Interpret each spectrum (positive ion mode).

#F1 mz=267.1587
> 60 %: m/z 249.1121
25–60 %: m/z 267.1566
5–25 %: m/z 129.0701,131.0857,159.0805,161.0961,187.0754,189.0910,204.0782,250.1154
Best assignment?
Ion formula C15H23O4+; adduct and structure open. This scan alone may not settle the call. Much of the strong signal is not assigned to this ion. tR 168 s.

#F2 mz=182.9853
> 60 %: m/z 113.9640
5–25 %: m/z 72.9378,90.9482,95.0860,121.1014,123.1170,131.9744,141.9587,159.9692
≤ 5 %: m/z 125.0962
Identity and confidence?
Reads as inorganic or metal-containing ion. tR 171 s.

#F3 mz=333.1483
> 60 %: m/z 137.0458 [C4H9O5+ (C10H16N2S lost)]
25–60 %: m/z 137.0959 [C9H13O+ (C5H12N2O4S lost)],139.1118 [C9H15O+ (C5H10N2O4S lost)],212.1104 [C11H18NOS+ (C3H7NO4 lost)],251.1642,333.1482 [C14H25N2O5S+ (precursor)]
5–25 %: m/z 93.0703 [C7H9+],109.1016 [C8H13+],230.1386 [C11H20NO4+ (C3H5NOS lost)],299.1494
What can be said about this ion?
C14H25N2O5S+; most likely C14H24N2O5S as [M+H]+. No structure assigned. Likely class: Carboxylic acids and derivatives. This scan alone may not settle the call. tR 173 s.
Candidates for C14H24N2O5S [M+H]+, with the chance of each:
O=C(O)CCCCCCCC1NC(C(=O)NCC(=O)O)CS1 (in silico) (0.13)
not listed (0.87)

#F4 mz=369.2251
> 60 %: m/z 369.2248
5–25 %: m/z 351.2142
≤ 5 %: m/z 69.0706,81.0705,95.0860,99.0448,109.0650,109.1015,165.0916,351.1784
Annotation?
By mass alone: 165.0916 C10H13O2+, 109.1015 C8H13+, 109.0650 C7H9O+, 99.0448 C5H7O2+, 95.0860 C7H11+, 81.0705 C6H9+. tR 163 s.

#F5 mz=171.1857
> 60 %: m/z 100.1125 [C6H14N+ (C4H9N lost)],109.1016,142.1466
25–60 %: m/z 67.0550 [C5H7+ (C5H16N2 lost)]
5–25 %: m/z 72.0815 [C4H10N+ (C6H13N lost)],113.1077 [C6H13N2+ (C4H10 lost)],130.9666,148.9771,155.1067,171.1856 [C10H23N2+ (precursor)]
Which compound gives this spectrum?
C10H23N2+; most likely C10H22N2 as [M+H]+. No structure assigned. tR 173 s.

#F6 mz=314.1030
> 60 %: m/z 314.1032 [C12H21NNaO5S+ (precursor)]
25–60 %: m/z 144.0090,296.0928 [C12H19NNaO4S+ (H2O lost)]
5–25 %: m/z 85.0654 [C5H9O+],193.0837 [C9H14NaO3+ (C3H7NO2S lost)],223.0755,225.0910,269.0819 [C11H18NaO4S+ (CH3NO lost)],279.1378,297.1485
Which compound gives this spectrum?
C12H21NNaO5S+; most likely C12H21NO5S as [M+Na]+. No structure assigned. Likely class: Carboxylic acids and derivatives. This scan alone may not settle the call. tR 168 s.

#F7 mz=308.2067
> 60 %: m/z 95.0860 [C7H11+],113.0965 [C7H13O+ (C7H17NO5 lost)]
25–60 %: m/z 89.0239 [C3H5O3+],99.0446 [C5H7O2+]
5–25 %: m/z 109.0652 [C7H9O+ (C7H21NO5 lost)],123.0807 [C8H11O+ (C6H19NO5 lost)],125.0963 [C8H13O+ (C6H17NO5 lost)],141.0911 [C8H13O2+ (C6H17NO4 lost)],153.0407 [C4H9O6+ (C10H21N lost)],275.1125
Annotation?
C14H30NO6+; most likely C14H26O6 as [M+NH4]+. No structure assigned. tR 177 s.

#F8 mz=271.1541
> 60 %: m/z 93.0704 [C7H9+ (C7H14O5 lost)],97.0653 [C6H9O+ (C8H14O4 lost)],114.0665,133.1013 [C10H13+ (C4H10O5 lost)]
25–60 %: m/z 123.0808 [C8H11O+ (C6H12O4 lost)],141.0548 [C7H9O3+ (C7H14O2 lost)],141.0910 [C8H13O2+ (C6H10O3 lost)],193.1226 [C12H17O2+ (C2H6O3 lost)],219.1018 [C13H15O3+ (CH8O2 lost)],237.1122 [C13H17O4+ (CH6O lost)]
Annotation?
C14H23O5+; most likely C14H22O5 as [M+H]+. No structure assigned. tR 164 s.

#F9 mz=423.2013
> 60 %: m/z 167.0704 [C9H11O3+]
5–25 %: m/z 131.0493 [C9H7O+],133.0649 [C9H9O+],161.0597 [C10H9O2+],163.0755 [C10H11O2+],168.0737,193.0861 [C11H13O3+]
≤ 5 %: m/z 107.0496 [C7H7O+],181.0859 [C10H13O3+],233.1172 [C14H17O3+ (C8H14O5 lost)]
Identity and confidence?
[M+H]+ of C22H30O8; best candidate, uncertain: 5,5'-Dimethoxysecoisolariciresinol, COc1cc(CC(CO)C(CO)Cc2cc(OC)c(O)c(OC)c2)cc(OC)c1O. Likely class: Dibenzylbutane lignans. tR 174 s.
Candidates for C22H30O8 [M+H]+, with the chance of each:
5,5'-Dimethoxysecoisolariciresinol, COc1cc(CC(CO)C(CO)Cc2cc(OC)c(O)c(OC)c2)cc(OC)c1O (0.56)
COc1cc(CC(O)C(O)CC(O)CCc2cc(OC)c(O)c(OC)c2)ccc1O (0.04)
not listed (0.40)

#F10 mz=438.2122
> 60 %: m/z 249.1121 [C14H17O4+ (C8H15NO4 lost)]
5–25 %: m/z 70.0658,86.0970,250.1155
≤ 5 %: m/z 120.0811,137.0459,172.0326,187.0754 [C12H11O2+],219.1020 [C13H15O3+],276.9243
Best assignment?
Likely Lyoniresinol, COc1cc(C2c3c(cc(OC)c(O)c3OC)CC(CO)C2CO)cc(OC)c1O (C22H28O8, [M+NH4]+). tR 171 s.
Candidates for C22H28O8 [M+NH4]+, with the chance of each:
Lyoniresinol, COc1cc(C2c3c(cc(OC)c(O)c3OC)CC(CO)C2CO)cc(OC)c1O (0.76)
COc1cc(C2c3c(cc(OC)c(OC)c3O)CC(CO)C2CO)cc(OC)c1O (0.05)
not listed (0.19)

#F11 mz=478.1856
> 60 %: m/z 331.1321
25–60 %: m/z 76.0222 [C2H6NS+],162.0219 [C5H8NO3S+],179.0485 [C5H11N2O3S+],228.1052 [C11H18NO2S+]
5–25 %: m/z 153.0910 [C9H13O2+],203.0737 [C9H15O3S+],246.1158,313.1216 [C14H21N2O4S+ (C5H11NO5 lost)],332.1355
What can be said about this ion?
C19H32N3O9S+; most likely C19H31N3O9S as [M+H]+. No structure assigned. Likely class: Carboxylic acids and derivatives. tR 175 s.
Candidates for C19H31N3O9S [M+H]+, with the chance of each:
CCCCCC(=O)C(CC(=O)O)SCC(NC(=O)CCC(N)C(=O)O)C(=O)NCC(=O)O (in silico) (0.05)
NC(CCC(=O)NC(CSC1CC(=O)OC1CCCCCO)C(=O)NCC(=O)O)C(=O)O (in silico) (0.04)
CCCCCC(=O)CC(SCC(NC(=O)CCC(N)C(=O)O)C(=O)NCC(=O)O)C(=O)O (in silico) (0.03)
not listed (0.88)

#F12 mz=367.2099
> 60 %: m/z 367.2090 [C18H32NaO6+ (precursor)]
5–25 %: m/z 97.0653 [C6H9O+],99.0445 [C5H7O2+],109.0649 [C7H9O+],123.0806 [C8H11O+],125.0963 [C8H13O+],133.1012 [C10H13+],139.0756 [C8H11O2+],141.0911 [C8H13O2+],349.1989 [C18H30NaO5+ (H2O lost)]
What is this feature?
Tentative composition C18H32NaO6+. This scan alone may not settle the call. tR 182 s.

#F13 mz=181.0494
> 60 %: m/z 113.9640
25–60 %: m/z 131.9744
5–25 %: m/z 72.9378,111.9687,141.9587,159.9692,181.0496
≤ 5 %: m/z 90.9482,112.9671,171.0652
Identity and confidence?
Ion formula C9H9O4+; adduct and structure open. This scan alone may not settle the call. Much of the strong signal is not assigned to this ion. tR 169 s.

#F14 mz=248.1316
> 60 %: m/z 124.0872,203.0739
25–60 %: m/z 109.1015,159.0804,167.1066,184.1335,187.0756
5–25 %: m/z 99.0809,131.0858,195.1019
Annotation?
Tentative composition C11H22NO3S+. The call may need more than this one scan. tR 174 s.

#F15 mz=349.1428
> 60 %: m/z 76.0222 [C2H6NS+],162.0220 [C5H8NO3S+ (C9H17NO3 lost)],179.0486 [C5H11N2O3S+ (C9H14O3 lost)],284.1363,331.1322 [C14H23N2O5S+ (H2O lost)]
25–60 %: m/z 99.0809 [C6H11O+],135.0806 [C9H11O+],153.0910 [C9H13O2+ (C5H12N2O4S lost)],203.0737 [C9H15O3S+ (C5H10N2O3 lost)],313.1216 [C14H21N2O4S+ (2 H2O lost)]
What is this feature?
C14H25N2O6S+; most likely C14H24N2O6S as [M+H]+. No structure assigned. Likely class: Carboxylic acids and derivatives. tR 169 s.
Candidates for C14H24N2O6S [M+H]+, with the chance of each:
CCCCCC(=O)C(CC(=O)O)SCC(N)C(=O)NCC(=O)O (in silico) (0.10)
not listed (0.90)

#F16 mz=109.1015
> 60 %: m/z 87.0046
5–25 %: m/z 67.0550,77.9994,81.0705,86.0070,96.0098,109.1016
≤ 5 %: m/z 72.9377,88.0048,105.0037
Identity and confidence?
Ion formula C8H13+; adduct and structure open. This scan alone may not settle the call. Much of the strong signal is not assigned to this ion. tR 169 s.

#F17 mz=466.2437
> 60 %: m/z 249.1121 [C14H17O4+]
5–25 %: m/z 70.0659,250.1156
≤ 5 %: m/z 86.0971,120.0810,151.0399,159.0800,187.0751,302.1503,382.6522
Which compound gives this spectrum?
Tentative composition C24H36NO8+. This scan alone may not settle the call. tR 170 s.

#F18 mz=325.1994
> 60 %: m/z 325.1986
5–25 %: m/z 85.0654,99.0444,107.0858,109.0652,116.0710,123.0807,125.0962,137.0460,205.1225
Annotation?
By mass alone: 137.0460 C5H5N4O+, 125.0962 C8H13O+, 123.0807 C8H11O+, 116.0710 C5H10NO2+, 109.0652 C7H9O+, 107.0858 C8H11+, 99.0444 C5H7O2+, 85.0654 C5H9O+. tR 167 s.

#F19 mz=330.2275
> 60 %: m/z 251.1642 [C15H23O3+ (C2H9NO2 lost)],267.1591 [C15H23O4+ (C2H9NO lost)]
25–60 %: m/z 169.1224 [C10H17O2+ (C7H15NO3 lost)],209.1173
5–25 %: m/z 99.0445 [C5H7O2+],123.0808 [C8H11O+],151.1117 [C10H15O+ (C7H17NO4 lost)],233.1540 [C15H21O2+ (C2H11NO3 lost)],249.1482,268.1625
What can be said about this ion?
C17H32NO5+; most likely C17H28O5 as [M+NH4]+. No structure assigned. tR 179 s.
Candidates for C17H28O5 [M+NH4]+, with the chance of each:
Arteether, CCOC1OC2OC3(C)CCC4C(C)CCC(C1C)C24OO3 (0.22)
not listed (0.78)

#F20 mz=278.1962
> 60 %: m/z 59.0499 [C3H7O+]
25–60 %: m/z 125.0963 [C8H13O+ (C5H15NO4 lost)],137.0459,143.1068 [C8H15O2+ (C5H13NO3 lost)]
5–25 %: m/z 97.1017 [C7H13+ (C6H15NO5 lost)],107.0860 [C8H11+ (C5H17NO5 lost)],109.0653 [C7H9O+ (C6H19NO4 lost)],149.0233,219.0568,243.1591 [C13H23O4+ (H2O + NH3 lost)]
Annotation?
C13H28NO5+; most likely C13H24O5 as [M+NH4]+. No structure assigned. tR 168 s.

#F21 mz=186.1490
> 60 %: m/z 81.0705 [C6H9+ (C4H11NO2 lost)]
25–60 %: m/z 67.0550 [C5H7+ (C5H13NO2 lost)],85.0654 [C5H9O+ (C5H11NO lost)],123.1170 [C9H15+ (CH5NO2 lost)],133.1013 [C10H13+ (2 H2O + NH3 lost)]
5–25 %: m/z 71.0499 [C4H7O+ (C6H13NO lost)],91.0547 [C7H7+ (C3H13NO2 lost)],151.1118 [C10H15O+ (H2O + NH3 lost)],163.9403,169.1224 [C10H17O2+ (NH3 lost)]
What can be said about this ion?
C10H20NO2+; most likely C10H16O2 as [M+NH4]+. No structure assigned. tR 181 s.

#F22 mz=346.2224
> 60 %: m/z 209.1172,265.1434 [C15H21O4+ (C2H11NO2 lost)]
25–60 %: m/z 101.0601 [C5H9O2+]
5–25 %: m/z 99.0444 [C5H7O2+],121.1015 [C9H13+],155.1068 [C9H15O2+ (C8H17NO4 lost)],183.1018 [C10H15O3+ (C7H17NO3 lost)],247.1330 [C15H19O3+ (C2H13NO3 lost)],283.1539 [C15H23O5+ (C2H9NO lost)],295.1903
Annotation?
C17H32NO6+; most likely C17H28O6 as [M+NH4]+. No structure assigned. tR 165 s.

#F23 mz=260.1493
> 60 %: m/z 109.1015 [C8H13+ (C4H9NO5 lost)],127.1119 [C8H15O+ (C4H7NO4 lost)],209.1536,227.1641
25–60 %: m/z 123.0806 [C8H11O+ (C4H11NO4 lost)],151.1118 [C10H15O+ (C2H7NO4 lost)],183.1016 [C10H15O3+ (C2H7NO2 lost)]
5–25 %: m/z 191.1430,207.1015 [C12H15O3+ (2 H2O + NH3 lost)],243.1227 [C12H19O5+ (NH3 lost)]
What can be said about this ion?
C12H22NO5+; most likely C12H18O5 as [M+NH4]+. No structure assigned. tR 168 s.

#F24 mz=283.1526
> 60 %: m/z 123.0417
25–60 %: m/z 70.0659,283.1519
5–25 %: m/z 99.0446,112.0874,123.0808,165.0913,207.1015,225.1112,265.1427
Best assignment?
Precursor loses H2O to 265.1427. By mass alone: 123.0808 C8H11O+, 112.0874 C5H10N3+, 99.0446 C5H7O2+. tR 164 s.

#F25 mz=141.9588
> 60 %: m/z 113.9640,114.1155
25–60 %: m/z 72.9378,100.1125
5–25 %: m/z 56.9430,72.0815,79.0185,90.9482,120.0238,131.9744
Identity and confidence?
Reads as inorganic or metal-containing ion. tR 163 s.

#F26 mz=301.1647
> 60 %: m/z 209.1173 [C12H17O3+ (C3H8O3 lost)],267.1591
5–25 %: m/z 99.0445 [C5H7O2+],121.1014 [C9H13+ (C6H12O6 lost)],145.1013 [C11H13+ (C4H12O6 lost)],163.1118 [C11H15O+ (C4H10O5 lost)],167.1067 [C10H15O2+ (C5H10O4 lost)],191.1067 [C12H15O2+ (C3H10O4 lost)],249.1487,268.1625
Identity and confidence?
Ion formula C15H25O6+; adduct and structure open. tR 179 s.

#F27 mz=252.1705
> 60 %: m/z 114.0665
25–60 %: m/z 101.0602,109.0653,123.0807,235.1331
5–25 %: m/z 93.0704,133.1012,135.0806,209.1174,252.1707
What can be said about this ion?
By mass alone: 135.0806 C9H11O+, 133.1012 C10H13+, 123.0807 C8H11O+, 114.0665 C4H8N3O+, 109.0653 C7H9O+, 101.0602 C5H9O2+, 93.0704 C7H9+. Tentative formulas, best first: C13H22N3O2+ (score 0.44, explains 81%). tR 176 s.

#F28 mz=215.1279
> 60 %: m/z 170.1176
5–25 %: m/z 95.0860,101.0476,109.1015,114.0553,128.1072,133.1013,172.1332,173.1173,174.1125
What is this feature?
C11H19O4+; most likely C11H18O4 as [M+H]+. No structure assigned. Much of the strong signal is not assigned to this ion. tR 180 s.

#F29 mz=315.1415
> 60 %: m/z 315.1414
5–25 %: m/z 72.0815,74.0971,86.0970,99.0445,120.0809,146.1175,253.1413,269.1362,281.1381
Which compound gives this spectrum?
Precursor loses CH2O2 to 269.1362. By mass alone: 146.1175 C7H16NO2+, 120.0809 C8H10N+, 99.0445 C5H7O2+, 86.0970 C5H12N+, 74.0971 C4H12N+, 72.0815 C4H10N+. tR 164 s.

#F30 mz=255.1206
> 60 %: m/z 255.1202 [C11H20NaO5+ (precursor)]
5–25 %: m/z 81.0705 [C6H9+ (C5H11NaO5 lost)],109.0652 [C7H9O+ (C4H11NaO4 lost)],123.0807 [C8H11O+ (C3H9NaO4 lost)],137.0960 [C9H13O+ (C2H7NaO4 lost)],196.1695
≤ 5 %: m/z 93.0704 [C7H9+ (C4H11NaO5 lost)],95.0860 [C7H11+ (C4H9NaO5 lost)],133.1014 [C10H13+ (CH7NaO5 lost)],179.1068 [C11H15O2+ (H5NaO3 lost)]
Best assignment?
C11H20NaO5+; most likely C11H20O5 as [M+Na]+. No structure assigned. This scan alone may not settle the call. tR 179 s.

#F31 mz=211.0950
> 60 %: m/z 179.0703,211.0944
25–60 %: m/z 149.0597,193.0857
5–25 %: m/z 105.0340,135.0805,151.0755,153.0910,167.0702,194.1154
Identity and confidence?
Precursor loses H2O to 193.0857, CH4O to 179.0703. By mass alone: 135.0805 C9H11O+. tR 183 s.

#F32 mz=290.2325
> 60 %: m/z 122.0273,227.1642 [C13H23O3+ (C2H9NO lost)]
25–60 %: m/z 99.0809 [C6H11O+ (C9H21NO3 lost)],109.1016 [C8H13+ (C7H19NO4 lost)],127.1119 [C8H15O+ (C7H17NO3 lost)],135.0806 [C9H11O+ (C6H21NO3 lost)],171.1016,203.0737,209.1537 [C13H21O2+ (C2H11NO2 lost)],274.1107
Best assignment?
C15H32NO4+; most likely C15H28O4 as [M+NH4]+. No structure assigned. tR 169 s.

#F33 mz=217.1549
> 60 %: m/z 95.0860 [C7H11+ (C3H10N2O3 lost)],139.1118 [C9H15O+ (CH6N2O2 lost)]
25–60 %: m/z 61.0404,113.0964 [C7H13O+ (C3H8N2O2 lost)],121.1014 [C9H13+ (CH8N2O3 lost)],217.1547 [C10H21N2O3+ (precursor)]
5–25 %: m/z 93.0704 [C7H9+ (C3H12N2O3 lost)],109.1016 [C8H13+ (C2H8N2O3 lost)],157.1223 [C9H17O2+ (CH4N2O lost)],173.1173 [C9H17O3+ (CH4N2 lost)]
Best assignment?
C10H21N2O3+; most likely C10H20N2O3 as [M+H]+. No structure assigned. This scan alone may not settle the call. tR 170 s.

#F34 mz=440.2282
> 60 %: m/z 167.0703 [C9H11O3+]
5–25 %: m/z 163.0752 [C10H11O2+],168.0740,177.0915 [C11H13O2+],193.0863 [C11H13O3+],355.1547 [C21H23O5+ (CH11NO3 lost)],387.1807 [C22H27O6+ (2 H2O + NH3 lost)],405.1902
≤ 5 %: m/z 120.0813,233.1182 [C14H17O3+]
Which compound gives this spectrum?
[M+NH4]+ of C22H30O8; best candidate, uncertain: 5,5'-Dimethoxysecoisolariciresinol, COc1cc(CC(CO)C(CO)Cc2cc(OC)c(O)c(OC)c2)cc(OC)c1O. Likely class: Dibenzylbutane lignans. tR 181 s.
Candidates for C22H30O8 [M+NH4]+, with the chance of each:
5,5'-Dimethoxysecoisolariciresinol, COc1cc(CC(CO)C(CO)Cc2cc(OC)c(O)c(OC)c2)cc(OC)c1O (0.51)
not listed (0.49)

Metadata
Species: Homo sapiens
Mass spectrometer: Q Exactive
Study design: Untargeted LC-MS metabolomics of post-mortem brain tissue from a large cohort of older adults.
Material: brain tissue
Title: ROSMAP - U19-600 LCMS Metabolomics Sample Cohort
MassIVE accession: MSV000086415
